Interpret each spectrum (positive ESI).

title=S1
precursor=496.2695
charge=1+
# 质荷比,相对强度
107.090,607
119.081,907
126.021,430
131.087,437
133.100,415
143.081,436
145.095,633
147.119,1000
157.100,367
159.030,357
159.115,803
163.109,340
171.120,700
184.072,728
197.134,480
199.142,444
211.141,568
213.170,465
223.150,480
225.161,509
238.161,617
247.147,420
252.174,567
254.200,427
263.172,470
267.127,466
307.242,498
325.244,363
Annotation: Low-mass fragments fit 119.081 C4H11N2O2+. Retention 15.4 min.

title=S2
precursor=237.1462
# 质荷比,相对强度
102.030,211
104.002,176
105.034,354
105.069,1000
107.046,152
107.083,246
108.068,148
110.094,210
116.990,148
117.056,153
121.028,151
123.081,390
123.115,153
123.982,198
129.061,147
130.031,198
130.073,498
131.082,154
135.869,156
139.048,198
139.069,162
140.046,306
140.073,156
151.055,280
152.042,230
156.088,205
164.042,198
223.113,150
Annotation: Tentative composition C12H22NaO3+. This spectrum alone may not be enough to confirm it. Much of the strong signal is not assigned to this ion. Retention 15.3 min.

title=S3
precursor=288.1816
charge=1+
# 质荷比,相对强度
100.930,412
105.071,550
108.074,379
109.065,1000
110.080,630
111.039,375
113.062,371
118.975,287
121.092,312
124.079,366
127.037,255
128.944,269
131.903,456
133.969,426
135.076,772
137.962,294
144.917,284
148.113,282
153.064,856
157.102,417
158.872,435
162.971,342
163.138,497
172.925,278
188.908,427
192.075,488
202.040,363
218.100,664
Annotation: Low-mass fragments fit 109.065 C7H9O+. Retention 15.2 min.

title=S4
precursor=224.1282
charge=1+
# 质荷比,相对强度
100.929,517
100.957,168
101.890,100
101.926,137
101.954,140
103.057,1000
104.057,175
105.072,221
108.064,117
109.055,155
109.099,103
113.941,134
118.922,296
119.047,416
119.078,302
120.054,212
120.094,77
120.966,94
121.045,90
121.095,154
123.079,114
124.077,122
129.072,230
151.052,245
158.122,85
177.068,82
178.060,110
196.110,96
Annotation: Tentative composition C12H18NO3+. Much of the strong signal is not assigned to this ion. Retention 15.3 min.

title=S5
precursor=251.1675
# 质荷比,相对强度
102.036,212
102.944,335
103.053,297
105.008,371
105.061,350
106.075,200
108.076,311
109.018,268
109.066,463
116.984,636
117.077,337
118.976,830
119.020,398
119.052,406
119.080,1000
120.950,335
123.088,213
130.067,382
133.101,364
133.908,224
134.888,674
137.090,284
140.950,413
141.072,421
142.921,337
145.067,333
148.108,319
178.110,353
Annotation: Not annotated. Retention 15.3 min.

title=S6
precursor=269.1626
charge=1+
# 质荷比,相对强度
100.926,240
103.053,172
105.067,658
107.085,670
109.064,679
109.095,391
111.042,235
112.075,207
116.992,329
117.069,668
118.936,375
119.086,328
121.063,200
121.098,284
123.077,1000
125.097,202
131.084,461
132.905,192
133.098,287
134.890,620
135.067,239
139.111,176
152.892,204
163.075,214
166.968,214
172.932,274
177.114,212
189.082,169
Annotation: Low-mass fragments fit 125.097 C8H13O+, 119.086 C9H11+, 107.085 C8H11+. Retention 15.2 min.

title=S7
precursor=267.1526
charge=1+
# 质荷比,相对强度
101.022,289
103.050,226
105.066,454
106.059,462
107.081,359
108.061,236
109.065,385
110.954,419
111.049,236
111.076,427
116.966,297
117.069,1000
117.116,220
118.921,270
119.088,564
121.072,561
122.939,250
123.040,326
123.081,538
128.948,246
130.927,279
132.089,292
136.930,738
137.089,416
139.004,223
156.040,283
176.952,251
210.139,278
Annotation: Low-mass fragments fit 109.065 C7H9O+. Retention 15.4 min.

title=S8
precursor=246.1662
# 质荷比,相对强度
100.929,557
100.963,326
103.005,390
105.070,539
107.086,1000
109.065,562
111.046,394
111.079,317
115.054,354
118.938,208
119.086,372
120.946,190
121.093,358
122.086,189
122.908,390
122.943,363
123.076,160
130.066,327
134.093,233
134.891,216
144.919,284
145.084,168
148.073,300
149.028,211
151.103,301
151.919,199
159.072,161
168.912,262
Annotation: Unassigned. Retention 15.2 min.

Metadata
Listed for the study as a whole: rat, mouse
Acquired on: 6530 QTOF/MS
Preparation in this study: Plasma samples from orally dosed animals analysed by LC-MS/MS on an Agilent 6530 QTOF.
This injection: material: plasma; time: 1 h
Project: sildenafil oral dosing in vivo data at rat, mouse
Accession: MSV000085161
